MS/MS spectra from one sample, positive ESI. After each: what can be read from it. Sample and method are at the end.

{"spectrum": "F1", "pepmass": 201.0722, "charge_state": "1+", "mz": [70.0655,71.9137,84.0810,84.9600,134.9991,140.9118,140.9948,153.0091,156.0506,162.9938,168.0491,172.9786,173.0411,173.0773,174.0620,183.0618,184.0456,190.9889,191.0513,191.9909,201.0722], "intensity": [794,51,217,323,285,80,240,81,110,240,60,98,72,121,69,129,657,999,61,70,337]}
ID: Losses from the precursor: NH3 to 184.0456, H2O to 183.0618, CO to 173.0773, CH3NO to 156.0506. RT 13 s.

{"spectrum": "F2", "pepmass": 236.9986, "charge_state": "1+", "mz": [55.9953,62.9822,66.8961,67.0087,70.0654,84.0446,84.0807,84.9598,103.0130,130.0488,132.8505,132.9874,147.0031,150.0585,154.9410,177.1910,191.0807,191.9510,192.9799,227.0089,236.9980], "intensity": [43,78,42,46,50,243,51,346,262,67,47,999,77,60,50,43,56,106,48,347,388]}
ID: No confident match or formula. RT 19 s.

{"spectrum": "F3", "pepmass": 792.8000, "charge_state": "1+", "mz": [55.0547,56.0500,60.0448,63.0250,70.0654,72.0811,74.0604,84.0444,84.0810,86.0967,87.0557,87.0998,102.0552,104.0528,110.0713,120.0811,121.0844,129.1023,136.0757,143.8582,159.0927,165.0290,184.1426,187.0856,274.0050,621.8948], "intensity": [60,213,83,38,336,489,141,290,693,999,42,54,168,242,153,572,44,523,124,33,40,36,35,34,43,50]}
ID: By mass alone: 136.0757 C8H10NO+, 129.1023 C6H13N2O+, 120.0811 C8H10N+, 110.0713 C5H8N3+, 102.0552 C4H8NO2+, 86.0967 C5H12N+, 84.0810 C5H10N+, 84.0444 C4H6NO+, 74.0604 C3H8NO+, 72.0811 C4H10N+, 70.0654 C4H8N+, 60.0448 C2H6NO+, 56.0500 C3H6N+, 55.0547 C4H7+. RT 257 s.

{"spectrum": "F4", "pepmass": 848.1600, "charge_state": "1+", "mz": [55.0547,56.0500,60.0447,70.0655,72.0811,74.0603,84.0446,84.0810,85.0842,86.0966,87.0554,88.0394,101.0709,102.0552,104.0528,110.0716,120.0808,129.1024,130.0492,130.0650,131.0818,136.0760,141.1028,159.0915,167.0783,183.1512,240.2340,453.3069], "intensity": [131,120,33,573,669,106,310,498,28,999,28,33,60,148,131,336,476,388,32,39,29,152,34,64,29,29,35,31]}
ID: By mass alone: 159.0915 C10H11N2+, 136.0760 C8H10NO+, 129.1024 C6H13N2O+, 120.0808 C8H10N+, 110.0716 C5H8N3+, 102.0552 C4H8NO2+, 101.0709 C4H9N2O+, 86.0966 C5H12N+, 84.0810 C5H10N+, 84.0446 C4H6NO+, 74.0603 C3H8NO+, 72.0811 C4H10N+, 70.0655 C4H8N+, 56.0500 C3H6N+, 55.0547 C4H7+. RT 285 s.

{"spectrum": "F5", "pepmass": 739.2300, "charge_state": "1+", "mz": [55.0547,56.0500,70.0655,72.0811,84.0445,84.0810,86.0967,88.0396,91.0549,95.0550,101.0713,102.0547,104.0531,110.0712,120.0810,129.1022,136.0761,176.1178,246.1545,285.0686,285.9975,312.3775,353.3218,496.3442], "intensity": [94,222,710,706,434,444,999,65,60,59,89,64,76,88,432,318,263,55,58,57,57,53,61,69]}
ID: By mass alone: 136.0761 C8H10NO+, 129.1022 C6H13N2O+, 120.0810 C8H10N+, 110.0712 C5H8N3+, 102.0547 C4H8NO2+, 101.0713 C4H9N2O+, 91.0549 C7H7+, 88.0396 C3H6NO2+, 86.0967 C5H12N+, 84.0810 C5H10N+, 84.0445 C4H6NO+, 72.0811 C4H10N+, 70.0655 C4H8N+, 56.0500 C3H6N+, 55.0547 C4H7+. RT 308 s.

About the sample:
Species: Mus musculus
Mass spectrometer: Q Exactive
Run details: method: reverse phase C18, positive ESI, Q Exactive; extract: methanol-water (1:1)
Dataset: ABX 3D Mouse Plates 1-16
Keywords: 3DMouse
